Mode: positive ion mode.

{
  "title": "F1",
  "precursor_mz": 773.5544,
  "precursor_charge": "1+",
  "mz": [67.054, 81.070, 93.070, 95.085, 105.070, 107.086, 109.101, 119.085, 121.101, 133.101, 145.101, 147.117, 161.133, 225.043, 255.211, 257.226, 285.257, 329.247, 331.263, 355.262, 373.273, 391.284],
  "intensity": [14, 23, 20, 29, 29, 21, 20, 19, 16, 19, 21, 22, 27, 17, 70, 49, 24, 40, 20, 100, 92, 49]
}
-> By mass alone: 161.133 C12H17+, 147.117 C11H15+, 145.101 C11H13+, 133.101 C10H13+, 119.085 C9H11+, 109.101 C8H13+, 107.086 C8H11+, 105.070 C8H9+, 95.085 C7H11+, 93.070 C7H9+, 81.070 C6H9+, 67.054 C5H7+. No confident formula. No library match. RT = 381 s

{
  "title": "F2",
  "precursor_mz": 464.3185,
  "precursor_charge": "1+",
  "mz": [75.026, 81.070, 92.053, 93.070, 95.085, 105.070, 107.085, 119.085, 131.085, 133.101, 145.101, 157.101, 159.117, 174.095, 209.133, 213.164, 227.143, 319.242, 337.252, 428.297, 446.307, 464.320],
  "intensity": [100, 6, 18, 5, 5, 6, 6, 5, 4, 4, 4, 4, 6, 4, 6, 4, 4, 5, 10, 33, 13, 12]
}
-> Tentative composition C27H46NO3S+. Likely class: Steroids and steroid derivatives. RT = 381 s.
Peaks: m/z 464.320 precursor; m/z 428.297 C27H42NOS+; m/z 337.252 C24H33O+; m/z 319.242 C24H31+; m/z 209.133 C16H17+; m/z 174.095 C8H16NOS+; m/z 159.117 C12H15+; m/z 145.101 C11H13+; m/z 133.101 C10H13+; m/z 131.085 C10H11+; m/z 119.085 C9H11+; m/z 107.085 C8H11+; m/z 105.070 C8H9+; m/z 95.085 C7H11+; m/z 93.070 C7H9+; m/z 92.053 C3H10NS+; m/z 81.070 C6H9+; m/z 75.026 C3H7S+

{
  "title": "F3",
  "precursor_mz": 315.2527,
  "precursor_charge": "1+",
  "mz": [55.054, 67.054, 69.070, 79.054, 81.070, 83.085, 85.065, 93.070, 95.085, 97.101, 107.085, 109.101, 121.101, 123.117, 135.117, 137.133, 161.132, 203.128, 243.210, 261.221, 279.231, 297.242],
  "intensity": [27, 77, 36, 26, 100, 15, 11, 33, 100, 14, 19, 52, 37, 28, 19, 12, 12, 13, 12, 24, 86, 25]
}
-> Tentatively the lipid FA 18:1;O2 (C18H34O4, [M+H]+). RT = 382 s.
Peaks: m/z 297.242 C18H33O3+; m/z 279.231 C18H31O2+; m/z 261.221 C18H29O+; m/z 243.210 C18H27+; m/z 203.128 C10H19O4+; m/z 161.132 C12H17+; m/z 137.133 C10H17+; m/z 135.117 C10H15+; m/z 123.117 C9H15+; m/z 109.101 C8H13+; m/z 107.085 C8H11+; m/z 97.101 C7H13+; m/z 95.085 C7H11+; m/z 93.070 C7H9+; m/z 85.065 C5H9O+; m/z 83.085 C6H11+; m/z 81.070 C6H9+; m/z 79.054 C6H7+; m/z 69.070 C5H9+; m/z 67.054 C5H7+; m/z 55.054 C4H7+

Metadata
Organism or sample type: Mus musculus
Acquired on: Q Exactive
Preparation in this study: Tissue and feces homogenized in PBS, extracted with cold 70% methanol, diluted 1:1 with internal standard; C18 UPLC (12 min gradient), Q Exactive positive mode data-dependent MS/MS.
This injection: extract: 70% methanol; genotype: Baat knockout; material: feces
Dataset: BAAT knockout mouse metabolome
